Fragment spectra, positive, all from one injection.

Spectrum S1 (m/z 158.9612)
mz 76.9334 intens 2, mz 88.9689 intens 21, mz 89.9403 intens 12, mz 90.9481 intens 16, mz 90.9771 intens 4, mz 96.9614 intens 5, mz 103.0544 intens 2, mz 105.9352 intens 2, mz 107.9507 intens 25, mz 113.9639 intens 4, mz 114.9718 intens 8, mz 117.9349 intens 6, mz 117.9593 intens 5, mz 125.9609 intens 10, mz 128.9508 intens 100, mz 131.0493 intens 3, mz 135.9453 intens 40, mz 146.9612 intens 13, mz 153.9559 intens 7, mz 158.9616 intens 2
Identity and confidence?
Likely inorganic or metal-containing ion. RT 2.5 min.

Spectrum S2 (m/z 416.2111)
mz 85.0289 intens 100 C4H5O2+, mz 91.0393 intens 3, mz 97.0288 intens 22 C5H5O2+, mz 99.0447 intens 7 C5H7O2+, mz 99.0931 intens 4, mz 105.9607 intens 4, mz 109.0284 intens 5 C6H5O2+, mz 127.0390 intens 42 C6H7O3+, mz 145.0495 intens 67 C6H9O4+, mz 163.0607 intens 11 C6H11O5+, mz 247.9130 intens 4
What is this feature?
[M+NH4]+ of C16H30O11; a weak lead is CCCCOC1OC(CO)C(OC2OC(CO)C(O)C(O)C2O)C(O)C1O or something close to it. RT 2.6 min.
Ranked candidates for C16H30O11 [M+NH4]+: CCCCOC1OC(CO)C(OC2OC(CO)C(O)C(O)C2O)C(O)C1O: 34%; none of these: 66%

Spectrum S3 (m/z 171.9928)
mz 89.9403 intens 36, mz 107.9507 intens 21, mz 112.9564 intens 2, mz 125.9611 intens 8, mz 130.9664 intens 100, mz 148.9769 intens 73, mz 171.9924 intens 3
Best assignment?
Likely inorganic or metal-containing ion. RT 2.6 min.

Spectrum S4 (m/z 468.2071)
mz 79.0548 intens 3, mz 81.0706 intens 4 C6H9+, mz 85.0288 intens 2, mz 93.0704 intens 7 C7H9+, mz 107.0496 intens 5 C7H7O+, mz 109.0649 intens 14 C7H9O+, mz 109.1018 intens 2, mz 121.1015 intens 12 C9H13+, mz 123.0442 intens 5 C7H7O2+, mz 127.0393 intens 3, mz 137.0595 intens 15 C8H9O2+, mz 139.1122 intens 3, mz 147.0437 intens 9 C9H7O2+, mz 151.0383 intens 3, mz 165.0544 intens 39 C9H9O3+, mz 165.9322 intens 2, mz 167.1064 intens 9 C10H15O2+, mz 175.0387 intens 63 C10H7O3+, mz 179.0699 intens 2, mz 193.0493 intens 100 C10H9O4+, mz 207.0648 intens 23 C11H11O4+, mz 211.0594 intens 16 C10H11O5+, mz 225.0755 intens 59 C11H13O5+, mz 243.0861 intens 34 C11H15O6+, mz 266.7602 intens 2, mz 405.1388 intens 4 C17H25O11+
Which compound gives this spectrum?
Likely formula C19H30O12 ([M+NH4]+, ion C19H34NO12+). RT 2.6 min.

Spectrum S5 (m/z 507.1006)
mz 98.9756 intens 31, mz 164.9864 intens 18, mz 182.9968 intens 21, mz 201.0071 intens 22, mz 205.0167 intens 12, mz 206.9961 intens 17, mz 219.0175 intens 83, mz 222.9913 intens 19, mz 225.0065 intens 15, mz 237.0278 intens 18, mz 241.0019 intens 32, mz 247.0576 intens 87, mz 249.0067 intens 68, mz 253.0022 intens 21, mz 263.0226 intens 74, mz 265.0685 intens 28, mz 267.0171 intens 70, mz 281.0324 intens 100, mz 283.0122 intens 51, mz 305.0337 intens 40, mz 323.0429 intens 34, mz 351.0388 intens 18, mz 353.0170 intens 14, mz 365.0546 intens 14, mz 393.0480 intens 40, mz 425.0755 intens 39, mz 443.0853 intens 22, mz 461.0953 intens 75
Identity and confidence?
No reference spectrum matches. No confident formula. Neutral losses: CH2O2 to 461.0953, CH2O2 + H2O to 443.0853, C12H20O10 to 182.9968. RT 2.6 min.

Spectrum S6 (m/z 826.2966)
mz 109.0652 intens 7 C7H9O+, mz 123.0445 intens 6 C7H7O2+, mz 137.0597 intens 11 C8H9O2+, mz 147.0437 intens 11 C9H7O2+, mz 152.9941 intens 2, mz 165.0544 intens 100 C9H9O3+, mz 175.0398 intens 10 C10H7O3+, mz 179.0573 intens 3, mz 179.0697 intens 12 C10H11O3+, mz 183.0654 intens 10 C9H11O4+, mz 189.0556 intens 7 C11H9O3+, mz 193.0494 intens 68 C10H9O4+, mz 197.0817 intens 7 C10H13O4+, mz 207.0649 intens 75 C11H11O4+, mz 211.0634 intens 3, mz 225.0754 intens 68 C11H13O5+, mz 340.6914 intens 2
Best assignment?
Likely formula C34H48O22 ([M+NH4]+, ion C34H52NO22+). Class: Prenol lipids. RT 2.7 min.

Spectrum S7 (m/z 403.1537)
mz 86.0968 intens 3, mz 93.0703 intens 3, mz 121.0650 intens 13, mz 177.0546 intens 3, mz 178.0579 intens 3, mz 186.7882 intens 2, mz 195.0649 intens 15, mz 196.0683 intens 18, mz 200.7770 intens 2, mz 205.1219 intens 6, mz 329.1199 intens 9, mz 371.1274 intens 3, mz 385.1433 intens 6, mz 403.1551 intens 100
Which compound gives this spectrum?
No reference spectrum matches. No confident formula. Neutral losses: H2O to 385.1433, CH4O to 371.1274. By mass alone: 121.0650 C8H9O+, 93.0703 C7H9+, 86.0968 C5H12N+. RT 2.7 min.

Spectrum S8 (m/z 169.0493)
mz 111.0078 intens 7 C5H3O3+, mz 126.0311 intens 15 C6H6O3+•, mz 141.0544 intens 100 C7H9O3+, mz 169.0493 intens 65 C8H9O4+ (precursor)
Identity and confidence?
[M+H]+ of C8H8O4; a weak lead is 2,6-Dimethoxyquinone, COC1=CC(=O)C=C(OC)C1=O or something close to it. RT 2.7 min.
Ranked candidates for C8H8O4 [M+H]+: 2,6-Dimethoxyquinone, COC1=CC(=O)C=C(OC)C1=O: 29%; 3-methoxy-6-methylcyclohex-5-ene-1,2,4-trione, COC1C(=O)C=C(C)C(=O)C1=O: 6%; none of these: 65%

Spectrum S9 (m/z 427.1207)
mz 85.0290 intens 2 C4H5O2+, mz 119.0554 intens 1, mz 136.9849 intens 2 C4H2NaO4+, mz 145.1017 intens 1 C11H13+, mz 159.1168 intens 2 C12H15+, mz 161.0961 intens 2 C11H13O+, mz 175.1119 intens 1 C12H15O+, mz 185.0416 intens 3 C6H10NaO5+, mz 185.1146 intens 1 C8H18NaO3+, mz 187.1118 intens 2 C13H15O+, mz 189.1276 intens 2 C13H17O+, mz 201.1268 intens 3 C14H17O+, mz 203.0518 intens 7 C6H12NaO6+, mz 215.0312 intens 26 C10H8NaO4+, mz 229.1223 intens 1 C15H17O2+, mz 233.0422 intens 7 C10H10NaO5+, mz 234.0807 intens 1, mz 247.0575 intens 6 C11H12NaO5+, mz 247.1304 intens 2 C13H20NaO3+, mz 265.0677 intens 5 C11H14NaO6+, mz 397.1824 intens 8, mz 409.1830 intens 2, mz 427.1212 intens 100 C17H24NaO11+ (precursor)
Which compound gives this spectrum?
[M+Na]+ of C17H24O11; a weak lead is Theviridoside, COC(=O)C1=COC(OC2OC(CO)C(O)C(O)C2O)C2C(CO)=CCC12O or something close to it. Class: Prenol lipids. RT 2.7 min.
Ranked candidates for C17H24O11 [M+Na]+: Theviridoside, COC(=O)C1=COC(OC2OC(CO)C(O)C(O)C2O)C2C(CO)=CCC12O: 48%; COC(=O)C1=COC(OC2OC(CO)C(O)C(O)C2O)C2C1(O)CC1OC12C: 7%; hastatoside, COC(=O)C1=COC(OC2OC(CO)C(O)C(O)C2O)C2C(C)CC(=O)C12O: 5%; Feretoside, COC(=O)C1=COC(OC2OC(CO)C(O)C(O)C2O)C2C(CO)=CC(O)C12: 3%; COC(=O)C1=COC(OC2OC(CO)C(O)C(O)C2O)C2C1C(=O)CC2(C)O (in silico): 3%; none of these: 34%

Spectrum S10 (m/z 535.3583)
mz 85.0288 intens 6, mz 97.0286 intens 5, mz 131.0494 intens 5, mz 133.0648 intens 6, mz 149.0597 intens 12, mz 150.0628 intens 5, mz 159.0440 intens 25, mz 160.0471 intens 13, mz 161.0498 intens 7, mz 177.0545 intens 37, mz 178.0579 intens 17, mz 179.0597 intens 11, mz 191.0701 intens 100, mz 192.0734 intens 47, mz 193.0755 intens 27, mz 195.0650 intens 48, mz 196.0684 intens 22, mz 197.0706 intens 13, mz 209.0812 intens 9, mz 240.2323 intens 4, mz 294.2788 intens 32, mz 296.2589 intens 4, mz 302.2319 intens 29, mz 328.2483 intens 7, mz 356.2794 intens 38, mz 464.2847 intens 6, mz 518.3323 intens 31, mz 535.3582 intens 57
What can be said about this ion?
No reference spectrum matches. No confident formula. Neutral losses: NH3 to 518.3323. By mass alone: 85.0288 C4H5O2+. RT 2.7 min.

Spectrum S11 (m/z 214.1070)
mz 93.9506 intens 5, mz 106.1036 intens 5, mz 109.0658 intens 6 C7H9O+, mz 141.0549 intens 22 C7H9O3+, mz 149.9618 intens 15, mz 154.9323 intens 8, mz 169.0494 intens 100 C8H9O4+, mz 172.9768 intens 8
What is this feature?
Tentative composition C10H16NO4+. RT 2.7 min.

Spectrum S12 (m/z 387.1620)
mz 81.9607 intens 5, mz 85.0290 intens 6 C4H5O2+, mz 90.9178 intens 5, mz 91.9469 intens 7, mz 109.0650 intens 7 C7H9O+, mz 119.0498 intens 6 C8H7O+, mz 121.0652 intens 11 C8H9O+, mz 137.0589 intens 12 C8H9O2+, mz 137.8196 intens 5, mz 147.0444 intens 12 C9H7O2+, mz 149.0601 intens 6 C9H9O2+, mz 163.0384 intens 10 C9H7O3+, mz 165.0546 intens 71 C9H9O3+, mz 175.0392 intens 24 C10H7O3+, mz 175.9727 intens 5, mz 177.0546 intens 12 C10H9O3+, mz 179.0707 intens 5 C10H11O3+, mz 191.0703 intens 15 C11H11O3+, mz 193.0489 intens 71 C10H9O4+, mz 205.8567 intens 6, mz 207.0643 intens 36, mz 209.0815 intens 9 C11H13O4+, mz 211.0597 intens 54 C10H11O5+, mz 211.1313 intens 13 C10H20NaO3+, mz 223.7897 intens 6, mz 225.0755 intens 10, mz 225.1469 intens 7 C11H22NaO3+, mz 387.1617 intens 100 C16H28NaO9+ (precursor)
Annotation?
Likely formula C16H28O9 ([M+Na]+, ion C16H28NaO9+). Another ion of the same compound would help confirm this. RT 2.8 min.

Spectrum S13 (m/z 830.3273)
mz 149.0594 intens 5 C9H9O2+, mz 177.0543 intens 18 C10H9O3+, mz 191.0699 intens 4, mz 195.0649 intens 11 C10H11O4+, mz 209.0804 intens 100 C11H13O4+, mz 227.0908 intens 2
Annotation?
Likely formula C17H26O11 ([2M+NH4]+, ion C34H56NO22+). Class: Prenol lipids. Another ion of the same compound would help confirm this. RT 2.8 min.

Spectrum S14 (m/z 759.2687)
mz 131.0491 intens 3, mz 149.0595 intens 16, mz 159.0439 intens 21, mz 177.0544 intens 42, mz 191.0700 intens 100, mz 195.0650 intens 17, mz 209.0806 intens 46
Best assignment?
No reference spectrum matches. Candidate ion formulas, none certain: C34H47O19+, score 0.88. If right, neutral C34H46O19, [M+H]+. Assuming C34H47O19+: fragment formulas: 209.0806 C11H13O4+, 195.0650 C10H11O4+, 191.0700 C11H11O3+, 177.0544 C10H9O3+, 159.0439 C10H7O2+, 149.0595 C9H9O2+. RT 2.8 min.

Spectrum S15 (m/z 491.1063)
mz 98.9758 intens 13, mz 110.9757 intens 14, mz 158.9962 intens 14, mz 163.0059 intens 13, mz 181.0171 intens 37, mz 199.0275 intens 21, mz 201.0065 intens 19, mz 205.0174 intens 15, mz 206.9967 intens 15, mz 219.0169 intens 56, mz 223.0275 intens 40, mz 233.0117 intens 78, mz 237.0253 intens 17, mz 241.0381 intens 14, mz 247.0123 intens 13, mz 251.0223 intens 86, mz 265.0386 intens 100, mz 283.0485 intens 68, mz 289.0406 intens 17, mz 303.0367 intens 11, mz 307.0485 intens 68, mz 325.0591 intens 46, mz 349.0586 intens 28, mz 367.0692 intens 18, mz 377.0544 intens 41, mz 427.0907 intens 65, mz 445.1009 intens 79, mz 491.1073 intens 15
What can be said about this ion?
Likely metal adduct ion. RT 2.9 min.

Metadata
Sample origin: Stachytarpheta cayennensis
MS platform: Q Exactive
Preparation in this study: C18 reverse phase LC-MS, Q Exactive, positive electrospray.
Extract: methanol-water (4:1)
Method: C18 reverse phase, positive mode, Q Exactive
Latitude and longitude as deposited: 21.59 N, 157.96 W
Material: plant
Data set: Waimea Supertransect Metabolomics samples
Tags: Hawaii, Waimea Supertransect, water (DOM), soil/sediment, insects, plant
